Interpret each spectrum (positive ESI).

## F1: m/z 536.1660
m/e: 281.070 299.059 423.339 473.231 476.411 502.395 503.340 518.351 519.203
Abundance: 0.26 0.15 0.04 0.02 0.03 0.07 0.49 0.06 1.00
Likely siloxane background ion. This scan alone may not settle the call. Confidence 0.93. Elutes at 79 s.

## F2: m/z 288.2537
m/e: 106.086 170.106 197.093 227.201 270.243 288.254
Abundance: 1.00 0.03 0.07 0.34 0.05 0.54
[M+H]+ of C16H33NO3; probably Lauryl diethanolamide, CCCCCCCCCCCC(=O)N(CCO)CCO or a near isomer. Class: Fatty Acyls. Confidence 0.83. Elutes at 181 s.
Possible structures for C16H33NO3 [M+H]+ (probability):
Lauryl diethanolamide, CCCCCCCCCCCC(=O)N(CCO)CCO, p=43%
something else, p=57%

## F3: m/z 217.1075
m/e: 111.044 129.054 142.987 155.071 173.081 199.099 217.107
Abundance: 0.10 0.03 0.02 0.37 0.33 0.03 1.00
Best ion formula, uncertain: C10H17O5+. The call may need more than this one scan. Confidence 0.80. Elutes at 21 s.
Possible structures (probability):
bis(2-hydroxyethyl) hexanedioate, O=C(CCCCC(=O)OCCO)OCCO as [M+H-H2O]+, p=10%
Lactone G (AA-DEG), O=C1CCCCC(=O)OCCOCCO1 as [M+H]+, p=10%
6-[2-(2-hydroxyethoxy)ethoxy]-6-oxohexanoic acid, O=C(O)CCCCC(=O)OCCOCCO as [M+H-H2O]+, p=7%
something else, p=73%

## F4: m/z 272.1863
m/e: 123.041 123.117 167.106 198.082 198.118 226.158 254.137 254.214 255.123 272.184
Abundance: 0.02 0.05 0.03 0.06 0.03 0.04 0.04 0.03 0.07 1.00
Small ions: 123.117 C9H15+. No confident formula. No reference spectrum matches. Elutes at 237 s.

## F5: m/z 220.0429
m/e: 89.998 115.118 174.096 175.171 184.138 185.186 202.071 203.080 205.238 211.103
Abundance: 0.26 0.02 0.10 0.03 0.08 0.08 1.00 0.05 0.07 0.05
Best ion formula, uncertain: C11H10NO2S+. This scan alone may not settle the call. Some main peaks are unassigned, so the spectrum may be mixed. Elutes at 171 s.

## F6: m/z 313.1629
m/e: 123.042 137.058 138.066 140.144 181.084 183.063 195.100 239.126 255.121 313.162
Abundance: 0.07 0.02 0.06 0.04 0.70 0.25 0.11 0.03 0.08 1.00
Ion C14H26NaO6+, likely [M+Na]+ of C14H26O6; structure open. Confidence 0.88. Elutes at 235 s.

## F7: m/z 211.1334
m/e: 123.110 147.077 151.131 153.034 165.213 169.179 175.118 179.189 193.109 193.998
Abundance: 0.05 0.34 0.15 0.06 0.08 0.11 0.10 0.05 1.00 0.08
The ion is C12H19O3+. This scan alone may not settle the call. Some main peaks are unassigned, so the spectrum may be mixed. Elutes at 252 s.

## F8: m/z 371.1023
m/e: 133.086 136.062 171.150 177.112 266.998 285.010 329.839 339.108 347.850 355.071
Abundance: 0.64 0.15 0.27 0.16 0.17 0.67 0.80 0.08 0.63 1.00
Likely siloxane background ion. This scan alone may not settle the call. Confidence 0.93. Elutes at 220 s.

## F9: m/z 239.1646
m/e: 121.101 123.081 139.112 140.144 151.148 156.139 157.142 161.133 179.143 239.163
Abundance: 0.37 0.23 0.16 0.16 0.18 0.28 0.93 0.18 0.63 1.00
Mass differences fit C2H4O2 to 179.143. Small ions: 161.133 C12H17+, 151.148 C11H19+, 139.112 C9H15O+, 123.081 C8H11O+, 121.101 C9H13+. No confident formula. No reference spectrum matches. Elutes at 302 s.

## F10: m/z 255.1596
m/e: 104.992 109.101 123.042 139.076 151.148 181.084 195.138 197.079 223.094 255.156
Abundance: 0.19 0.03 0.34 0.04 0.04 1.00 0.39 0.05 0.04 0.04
Mass differences fit C2H4O2 to 195.138. The ion is C14H23O4+. This scan alone may not settle the call. Some main peaks are unassigned, so the spectrum may be mixed. Elutes at 198 s.

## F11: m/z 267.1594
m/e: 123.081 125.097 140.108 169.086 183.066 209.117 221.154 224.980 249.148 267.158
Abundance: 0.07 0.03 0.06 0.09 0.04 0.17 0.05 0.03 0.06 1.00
Mass differences fit H2O to 249.148, CH2O2 to 221.154. Ion C15H23O4+, likely [M+H]+ of C15H22O4; structure open. Confidence 0.84. Elutes at 309 s.

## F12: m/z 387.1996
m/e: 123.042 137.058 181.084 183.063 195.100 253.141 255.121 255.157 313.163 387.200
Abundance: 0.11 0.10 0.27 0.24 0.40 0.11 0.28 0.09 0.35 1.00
Mass differences fit C5H8O4 to 255.157. Ion C17H32NaO8+, likely [M+Na]+ of C17H32O8; structure open. Confidence 0.86. Elutes at 265 s.

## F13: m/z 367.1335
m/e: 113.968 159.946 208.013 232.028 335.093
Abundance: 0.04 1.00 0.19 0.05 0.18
Tentatively COC(=O)C(NC(=O)Cc1ccccc1)C1NC(C(=O)O)C(C)(C)S1 (C17H22N2O5S, [M+H]+). This scan alone may not settle the call. Confidence 0.67. Elutes at 220 s.
Possible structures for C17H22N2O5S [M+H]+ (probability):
COC(=O)C(NC(=O)Cc1ccccc1)C1NC(C(=O)O)C(C)(C)S1, p=67%
something else, p=33%

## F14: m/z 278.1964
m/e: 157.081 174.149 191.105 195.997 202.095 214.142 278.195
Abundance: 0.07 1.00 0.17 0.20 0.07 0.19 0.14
Small ions: 174.149 C9H20NO2+. Ranked ion formulas (unconfirmed): C13H28NO5+ (score 0.11, explains 35%). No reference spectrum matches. Elutes at 197 s.

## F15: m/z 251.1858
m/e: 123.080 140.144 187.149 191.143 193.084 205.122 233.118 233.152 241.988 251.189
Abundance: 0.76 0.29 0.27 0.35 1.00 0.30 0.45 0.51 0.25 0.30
Best ion formula, uncertain: C12H27O5+. The call may need more than this one scan. Elutes at 278 s.

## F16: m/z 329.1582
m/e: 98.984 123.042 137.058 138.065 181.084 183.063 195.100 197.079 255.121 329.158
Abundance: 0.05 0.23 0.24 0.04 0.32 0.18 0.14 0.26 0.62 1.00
Best ion formula, uncertain: C14H26NaO7+. This scan alone may not settle the call. Confidence 0.70. Elutes at 203 s.

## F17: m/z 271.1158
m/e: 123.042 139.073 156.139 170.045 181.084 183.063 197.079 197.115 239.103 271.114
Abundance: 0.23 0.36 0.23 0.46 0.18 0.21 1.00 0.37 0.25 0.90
Mass differences fit C2H2O3 to 197.115, C5H8O4 to 139.073. Best ion formula, uncertain: C11H20NaO6+. The call may need more than this one scan. Confidence 0.62. Elutes at 249 s.

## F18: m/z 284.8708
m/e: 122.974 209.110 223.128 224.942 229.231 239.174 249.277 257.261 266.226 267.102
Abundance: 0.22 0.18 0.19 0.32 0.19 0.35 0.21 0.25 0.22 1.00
Likely inorganic or metal-containing ion. This scan alone may not settle the call. Confidence 0.78. Elutes at 92 s.

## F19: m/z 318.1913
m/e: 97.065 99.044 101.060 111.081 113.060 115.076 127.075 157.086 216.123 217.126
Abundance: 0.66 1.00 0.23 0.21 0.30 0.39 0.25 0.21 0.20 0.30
Small ions: 115.076 C6H11O2+, 113.060 C6H9O2+, 111.081 C7H11O+, 101.060 C5H9O2+, 97.065 C6H9O+. Ranked ion formulas (unconfirmed): C15H28NO6+ (score 0.65, explains 65%). Top candidate: [M+H]+ of C15H27NO6. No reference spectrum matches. Elutes at 313 s.

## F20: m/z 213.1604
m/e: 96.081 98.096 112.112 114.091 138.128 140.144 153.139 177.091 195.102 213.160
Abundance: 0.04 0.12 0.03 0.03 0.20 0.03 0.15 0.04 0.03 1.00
Mass differences fit C2H4O2 to 153.139, C2H5NO2 to 138.128. Best ion formula, uncertain: C11H21N2O2+. Confidence 0.73. Elutes at 240 s.

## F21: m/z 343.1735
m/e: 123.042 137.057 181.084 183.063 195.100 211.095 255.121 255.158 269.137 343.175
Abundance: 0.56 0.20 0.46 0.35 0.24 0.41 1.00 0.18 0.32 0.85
Ranked ion formulas (unconfirmed): C15H28NaO7+ (score 0.11, explains 89%). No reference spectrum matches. Elutes at 250 s.

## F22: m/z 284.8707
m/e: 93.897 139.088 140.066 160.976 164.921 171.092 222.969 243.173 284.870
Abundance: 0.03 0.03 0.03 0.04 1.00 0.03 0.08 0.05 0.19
Likely inorganic or metal-containing ion. Confidence 0.80. Elutes at 154 s.

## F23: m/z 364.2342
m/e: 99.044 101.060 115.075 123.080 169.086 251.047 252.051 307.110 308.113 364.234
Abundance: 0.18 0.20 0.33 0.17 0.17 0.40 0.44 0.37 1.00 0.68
Best ion formula, uncertain: C17H34NO7+. Elutes at 180 s.

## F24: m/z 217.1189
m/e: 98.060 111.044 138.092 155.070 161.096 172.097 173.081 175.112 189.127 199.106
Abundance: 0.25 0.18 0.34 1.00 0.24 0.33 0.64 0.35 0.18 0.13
Mass differences fit CH3NO to 172.097. Best ion formula, uncertain: C9H17N2O4+. Confidence 0.51. Elutes at 242 s.

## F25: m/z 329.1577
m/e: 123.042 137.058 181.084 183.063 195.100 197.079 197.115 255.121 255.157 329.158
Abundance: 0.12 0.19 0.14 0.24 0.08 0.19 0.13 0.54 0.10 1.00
Mass differences fit C2H2O3 to 255.157, C5H8O4 to 197.115. Ranked ion formulas (unconfirmed): C14H26NaO7+ (score 0.15, explains 98%). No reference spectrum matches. Elutes at 264 s.

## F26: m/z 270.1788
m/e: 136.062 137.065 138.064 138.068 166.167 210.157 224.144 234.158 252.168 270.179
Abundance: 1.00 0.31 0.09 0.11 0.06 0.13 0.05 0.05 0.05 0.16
Mass differences fit C2H4O2 to 210.157. No confident formula. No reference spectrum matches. Elutes at 184 s.

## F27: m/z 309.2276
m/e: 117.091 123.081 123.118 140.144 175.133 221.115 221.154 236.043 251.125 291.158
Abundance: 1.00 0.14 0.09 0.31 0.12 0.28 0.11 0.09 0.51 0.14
Ion C15H33O6+, likely [M+H]+ of C15H32O6; structure open. This scan alone may not settle the call. Confidence 0.91. Elutes at 276 s.
Possible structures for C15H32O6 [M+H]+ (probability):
PPG (5), CC(O)COC(C)COC(C)COC(C)COC(C)CO, p=24%
OCCCOCCCOCCCOCCCOCCCO, p=5%
CC(O)COCC(C)OC(C)COCC(C)OC(C)CO, p=5%
COC(C)COCC(C)OCCOC(C)COCC(C)O, p=3%
something else, p=63%

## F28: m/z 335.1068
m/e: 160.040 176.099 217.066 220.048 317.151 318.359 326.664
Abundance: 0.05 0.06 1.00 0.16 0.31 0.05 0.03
The ion is C16H19N2O4S+. This scan alone may not settle the call. Elutes at 230 s.

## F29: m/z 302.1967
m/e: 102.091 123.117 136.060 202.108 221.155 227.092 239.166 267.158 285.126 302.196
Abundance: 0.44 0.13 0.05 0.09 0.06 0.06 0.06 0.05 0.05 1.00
Best ion formula, uncertain: C15H28NO5+. This scan alone may not settle the call. Confidence 0.80. Elutes at 182 s.

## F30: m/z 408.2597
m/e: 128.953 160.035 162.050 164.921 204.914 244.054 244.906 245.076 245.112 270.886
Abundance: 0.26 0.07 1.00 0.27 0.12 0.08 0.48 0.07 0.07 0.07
Best ion formula, uncertain: C19H38NO8+. This scan alone may not settle the call. Some main peaks are unassigned, so the spectrum may be mixed. Elutes at 200 s.

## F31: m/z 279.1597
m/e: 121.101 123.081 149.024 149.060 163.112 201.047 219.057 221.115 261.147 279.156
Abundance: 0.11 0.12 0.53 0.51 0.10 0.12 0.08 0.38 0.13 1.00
Ion C16H23O4+, likely [M+H]+ of C16H22O4; structure open. This scan alone may not settle the call. Confidence 0.76. Elutes at 294 s.
Possible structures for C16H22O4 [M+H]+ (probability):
Dibutyl phthalate, CCCCOC(=O)c1ccccc1C(=O)OCCCC, p=11%
something else, p=89%

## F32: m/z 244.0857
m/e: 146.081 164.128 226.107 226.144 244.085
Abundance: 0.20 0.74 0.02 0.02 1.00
Mass differences fit SO3 to 164.128. Small ions: 164.128 C7H18NO3+. Ranked ion formulas (unconfirmed): C7H18NO6S+ (score 0.30, explains 62%). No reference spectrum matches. Elutes at 166 s.

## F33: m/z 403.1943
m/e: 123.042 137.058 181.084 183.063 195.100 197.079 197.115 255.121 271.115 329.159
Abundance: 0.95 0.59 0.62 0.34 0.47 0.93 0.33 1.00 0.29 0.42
Ion C17H32NaO9+, likely [M+Na]+ of C17H32O9; structure open. Confidence 0.77. Elutes at 267 s.

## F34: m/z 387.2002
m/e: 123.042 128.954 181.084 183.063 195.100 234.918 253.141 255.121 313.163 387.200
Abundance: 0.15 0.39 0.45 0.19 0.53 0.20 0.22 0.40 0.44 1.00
Ion C17H32NaO8+, likely [M+Na]+ of C17H32O8; structure open. This scan alone may not settle the call. Confidence 0.74. Elutes at 204 s.

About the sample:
Species: Homo sapiens
Instrument: LTQ Orbitrap Velos
Sample metadata: material: primary lung fibroblasts; method: lipidomics LC-MS/MS, positive mode, HSS T3, LTQ Orbitrap Velos; treatment: mock infection (no virus); time: 12 h
Dataset: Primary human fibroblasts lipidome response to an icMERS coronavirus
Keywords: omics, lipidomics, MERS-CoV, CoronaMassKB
